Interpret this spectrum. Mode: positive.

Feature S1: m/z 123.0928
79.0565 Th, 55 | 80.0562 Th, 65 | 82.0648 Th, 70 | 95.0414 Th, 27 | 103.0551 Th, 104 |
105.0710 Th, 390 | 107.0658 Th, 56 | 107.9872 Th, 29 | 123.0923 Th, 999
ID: Tentative composition C7H11N2+. A better scan would help confirm this. Retention time: 112 s.

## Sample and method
Species named by the depositors: Escherichia coli
Mass spectrometer: maXis 4G
Preparation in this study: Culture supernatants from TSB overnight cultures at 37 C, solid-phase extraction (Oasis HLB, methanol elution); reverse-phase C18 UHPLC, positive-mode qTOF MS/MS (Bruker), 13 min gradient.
Material: culture supernatant
Medium: tryptic soy broth
Extract: solid-phase extraction, methanol eluate
Title: AMG Bloom Attack
